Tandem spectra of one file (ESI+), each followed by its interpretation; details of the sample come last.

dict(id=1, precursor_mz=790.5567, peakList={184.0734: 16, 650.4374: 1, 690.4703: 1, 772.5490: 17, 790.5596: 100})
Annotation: Best ion formula, uncertain: C42H81NO10P+. Class: Glycerophospholipids. Retention 3.7 min.
Assigned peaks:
790.5596 C42H81NO10P+ precursor
772.5490 C42H79NO9P+ loss of H2O
690.4703 C36H69NO9P+
650.4374 C33H65NO9P+
184.0734 C5H15NO4P+

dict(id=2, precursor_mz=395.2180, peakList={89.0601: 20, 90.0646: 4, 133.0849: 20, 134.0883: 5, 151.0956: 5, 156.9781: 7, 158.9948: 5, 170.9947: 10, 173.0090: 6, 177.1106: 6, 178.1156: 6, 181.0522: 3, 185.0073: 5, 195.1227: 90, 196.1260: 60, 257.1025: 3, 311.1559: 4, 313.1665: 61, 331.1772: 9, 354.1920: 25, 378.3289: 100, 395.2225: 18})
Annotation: Small ions: 173.0090 C6H5O6+, 89.0601 C4H9O2+. Retention 2.3 min.

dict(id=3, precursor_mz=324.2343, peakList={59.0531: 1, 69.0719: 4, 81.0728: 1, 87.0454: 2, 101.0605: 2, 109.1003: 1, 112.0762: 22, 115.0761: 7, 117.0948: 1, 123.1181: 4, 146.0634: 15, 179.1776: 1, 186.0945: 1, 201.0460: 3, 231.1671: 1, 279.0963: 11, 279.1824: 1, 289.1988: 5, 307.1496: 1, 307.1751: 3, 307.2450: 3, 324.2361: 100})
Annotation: Precursor loses H2O + NH3 to 289.1988. Small ions: 115.0761 C6H11O2+, 112.0762 C6H10NO+, 109.1003 C8H13+, 101.0605 C5H9O2+. Retention 3.6 min.

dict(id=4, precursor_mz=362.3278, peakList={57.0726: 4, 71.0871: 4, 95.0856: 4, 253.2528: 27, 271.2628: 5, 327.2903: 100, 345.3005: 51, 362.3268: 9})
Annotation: Likely the lipid MG 17:0 (C20H40O4, [M+NH4]+). Retention 3.2 min.
Assigned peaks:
362.3268 C20H44NO4+ precursor
345.3005 C20H41O4+ loss of NH3
327.2903 C20H39O3+ loss of H2O + NH3
271.2628 C17H35O2+ loss of C3H9NO2
253.2528 C17H33O+

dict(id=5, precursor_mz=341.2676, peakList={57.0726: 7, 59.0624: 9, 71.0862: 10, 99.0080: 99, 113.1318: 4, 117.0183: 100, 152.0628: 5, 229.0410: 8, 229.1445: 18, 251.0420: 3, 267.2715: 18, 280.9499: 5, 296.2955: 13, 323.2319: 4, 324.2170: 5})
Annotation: Candidate ion formulas, none certain: C20H37O4+ (49% of fragment height). The first would be C20H36O4 as [M+H]+. Under C20H37O4+: fragments: 229.1445 C12H21O4+, 117.0183 C4H5O4+, 99.0080 C4H3O3+, 71.0862 C5H11+. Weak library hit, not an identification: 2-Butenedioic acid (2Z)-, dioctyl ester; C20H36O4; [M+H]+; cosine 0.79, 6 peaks. Retention 3.6 min.

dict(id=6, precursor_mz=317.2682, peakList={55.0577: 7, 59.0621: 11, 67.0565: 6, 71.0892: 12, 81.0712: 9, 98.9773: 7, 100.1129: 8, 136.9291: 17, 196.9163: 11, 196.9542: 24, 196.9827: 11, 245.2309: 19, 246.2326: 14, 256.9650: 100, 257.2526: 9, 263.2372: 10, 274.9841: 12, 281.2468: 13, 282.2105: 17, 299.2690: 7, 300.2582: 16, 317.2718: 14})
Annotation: Best ion formula, uncertain: C18H37O4+. Much of the strong signal is not assigned to this ion. Retention 2.9 min.

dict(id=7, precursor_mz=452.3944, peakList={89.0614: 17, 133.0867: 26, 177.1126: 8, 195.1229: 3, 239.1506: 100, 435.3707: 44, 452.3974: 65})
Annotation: Likely formula C24H50O6 ([M+NH4]+, ion C24H54NO6+). Retention 2.6 min.

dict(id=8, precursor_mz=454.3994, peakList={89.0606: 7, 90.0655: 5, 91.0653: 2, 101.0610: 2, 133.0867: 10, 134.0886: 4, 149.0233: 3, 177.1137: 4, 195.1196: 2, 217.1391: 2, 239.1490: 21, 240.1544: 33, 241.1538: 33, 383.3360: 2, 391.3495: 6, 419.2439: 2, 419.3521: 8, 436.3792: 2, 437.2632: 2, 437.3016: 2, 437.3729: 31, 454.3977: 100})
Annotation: Precursor loses NH3 to 437.3729. Small ions: 133.0867 C6H13O3+, 89.0606 C4H9O2+. Retention 2.6 min.

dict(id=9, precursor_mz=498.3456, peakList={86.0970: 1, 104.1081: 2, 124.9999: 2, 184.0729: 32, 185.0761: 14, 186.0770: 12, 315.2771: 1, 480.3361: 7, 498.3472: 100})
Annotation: Composition C24H51NO7P+; not identified further. Class: Glycerophospholipids. The selected precursor is its M+2 isotope peak. Retention 1.6 min.

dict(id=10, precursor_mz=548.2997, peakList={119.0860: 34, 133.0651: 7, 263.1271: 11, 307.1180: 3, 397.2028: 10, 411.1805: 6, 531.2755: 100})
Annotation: Likely formula C33H38O6 ([M+NH4]+, ion C33H42NO6+). Retention 3.1 min.
Assigned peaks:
531.2755 C33H39O6+ loss of NH3
411.1805 C24H27O6+
397.2028 C24H29O5+
263.1271 C15H19O4+
133.0651 C9H9O+
119.0860 C9H11+

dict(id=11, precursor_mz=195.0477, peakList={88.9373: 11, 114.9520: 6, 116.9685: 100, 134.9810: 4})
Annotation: Reads as inorganic or metal-containing ion. Retention 3.2 min.

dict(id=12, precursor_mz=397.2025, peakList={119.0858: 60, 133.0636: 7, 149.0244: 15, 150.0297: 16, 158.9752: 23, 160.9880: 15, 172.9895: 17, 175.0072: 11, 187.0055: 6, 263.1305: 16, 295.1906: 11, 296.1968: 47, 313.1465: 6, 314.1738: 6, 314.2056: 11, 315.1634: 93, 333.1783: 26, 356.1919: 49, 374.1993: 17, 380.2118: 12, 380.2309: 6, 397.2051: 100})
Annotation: Best ion formula, uncertain: C22H26FN4O2+. A better scan would help confirm this. Retention 2.3 min.

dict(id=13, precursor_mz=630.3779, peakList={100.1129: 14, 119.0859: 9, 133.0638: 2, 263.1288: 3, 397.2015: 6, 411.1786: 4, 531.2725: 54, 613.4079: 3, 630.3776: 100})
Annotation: Small ions: 119.0859 C9H11+, 100.1129 C6H14N+. Retention 3.1 min.

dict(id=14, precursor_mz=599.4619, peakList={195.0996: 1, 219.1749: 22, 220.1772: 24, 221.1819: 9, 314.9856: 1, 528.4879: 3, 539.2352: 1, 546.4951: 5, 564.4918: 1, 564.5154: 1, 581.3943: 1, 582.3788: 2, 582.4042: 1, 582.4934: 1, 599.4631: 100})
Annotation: Best ion formula, uncertain: C36H64NaO5+. This ion alone may not settle the call. Retention 3.4 min.

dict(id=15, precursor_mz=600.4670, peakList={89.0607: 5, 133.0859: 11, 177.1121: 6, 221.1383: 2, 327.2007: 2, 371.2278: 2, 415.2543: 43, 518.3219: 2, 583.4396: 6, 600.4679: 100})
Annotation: [M+NH4]+ of C30H62O10; a weak lead is Polidocanol, CCCCCCCCCCCCOCCOCCOCCOCCOCCOCCOCCOCCOCCO or something close to it. Class: Organooxygen compounds. Retention 1.7 min.
Candidates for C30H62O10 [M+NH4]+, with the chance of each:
Polidocanol, CCCCCCCCCCCCOCCOCCOCCOCCOCCOCCOCCOCCOCCO: 65%
CCCCCCCCCCC(C)OCCOCCOCCOCCOCCOCCOCCOCCOCCO (in silico): 3%
not listed: 32%
Assigned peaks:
600.4679 C30H66NO10+ precursor
583.4396 C30H63O10+ loss of NH3
415.2543 C18H39O10+
371.2278 C16H35O9+
221.1383 C10H21O5+
177.1121 C8H17O4+
133.0859 C6H13O3+
89.0607 C4H9O2+

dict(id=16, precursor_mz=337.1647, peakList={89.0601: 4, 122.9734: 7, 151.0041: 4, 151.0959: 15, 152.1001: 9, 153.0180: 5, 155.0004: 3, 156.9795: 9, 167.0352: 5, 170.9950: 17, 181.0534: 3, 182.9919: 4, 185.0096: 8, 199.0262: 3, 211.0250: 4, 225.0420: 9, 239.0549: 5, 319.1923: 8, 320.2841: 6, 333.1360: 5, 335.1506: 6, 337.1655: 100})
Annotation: Small ions: 89.0601 C4H9O2+. Retention 2.0 min.

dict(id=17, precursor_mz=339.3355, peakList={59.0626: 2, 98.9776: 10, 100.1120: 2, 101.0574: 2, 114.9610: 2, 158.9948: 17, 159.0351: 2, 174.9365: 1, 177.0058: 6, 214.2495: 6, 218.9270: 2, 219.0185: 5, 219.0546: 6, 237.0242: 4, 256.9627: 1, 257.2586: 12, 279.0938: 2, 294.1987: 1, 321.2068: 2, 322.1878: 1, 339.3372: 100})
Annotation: Composition C21H43N2O+; not identified further. Retention 3.7 min.

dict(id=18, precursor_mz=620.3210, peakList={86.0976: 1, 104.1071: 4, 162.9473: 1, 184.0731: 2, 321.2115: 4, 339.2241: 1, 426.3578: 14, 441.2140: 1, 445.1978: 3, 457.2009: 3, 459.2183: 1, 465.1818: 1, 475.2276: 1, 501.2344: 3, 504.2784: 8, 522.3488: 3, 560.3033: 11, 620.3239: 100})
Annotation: Precursor loses C2H4O2 to 560.3033. Small ions: 104.1071 C5H14NO+. Retention 1.9 min.

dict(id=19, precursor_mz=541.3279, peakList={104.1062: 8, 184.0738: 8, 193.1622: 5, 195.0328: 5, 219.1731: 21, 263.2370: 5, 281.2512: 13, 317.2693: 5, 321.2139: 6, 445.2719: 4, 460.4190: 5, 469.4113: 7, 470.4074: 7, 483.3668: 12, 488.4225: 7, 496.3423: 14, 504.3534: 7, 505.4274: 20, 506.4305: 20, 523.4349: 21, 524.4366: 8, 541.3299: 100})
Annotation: Small ions: 104.1062 C5H14NO+. Retention 1.9 min.

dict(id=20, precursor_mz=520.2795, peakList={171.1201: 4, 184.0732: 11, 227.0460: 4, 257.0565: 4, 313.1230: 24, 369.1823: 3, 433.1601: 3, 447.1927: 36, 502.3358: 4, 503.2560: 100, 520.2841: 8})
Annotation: Precursor loses NH3 to 503.2560. Candidate ion formulas, none certain: C30H38N3O5+ (75% of fragment height). Under C30H38N3O5+: fragments: 503.2560 C30H35N2O5+, 447.1927 C26H27N2O5+, 313.1230 C22H17O2+, 257.0565 C13H9N2O4+. Retention 2.1 min.

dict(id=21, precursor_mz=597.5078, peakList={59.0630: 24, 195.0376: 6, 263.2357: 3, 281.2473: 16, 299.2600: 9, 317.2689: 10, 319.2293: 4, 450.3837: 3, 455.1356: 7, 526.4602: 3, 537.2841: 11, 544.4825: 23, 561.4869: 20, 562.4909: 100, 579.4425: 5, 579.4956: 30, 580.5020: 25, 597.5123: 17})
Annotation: Best ion formula, uncertain: C36H69O6+. Retention 3.1 min.

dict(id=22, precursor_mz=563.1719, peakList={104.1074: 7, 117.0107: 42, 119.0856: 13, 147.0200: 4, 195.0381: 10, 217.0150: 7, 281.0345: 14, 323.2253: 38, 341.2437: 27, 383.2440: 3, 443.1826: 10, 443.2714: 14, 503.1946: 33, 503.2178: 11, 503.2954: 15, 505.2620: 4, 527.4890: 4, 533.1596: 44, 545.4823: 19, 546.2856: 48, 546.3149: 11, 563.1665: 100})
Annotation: Small ions: 119.0856 C9H11+, 104.1074 C5H14NO+. Retention 3.3 min.

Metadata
Method: positive mode
Run type: pooled QC
Dataset: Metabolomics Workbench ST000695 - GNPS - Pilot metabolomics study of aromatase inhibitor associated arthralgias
Tags: Metabolomics Workbench, ST000695, MS analysis
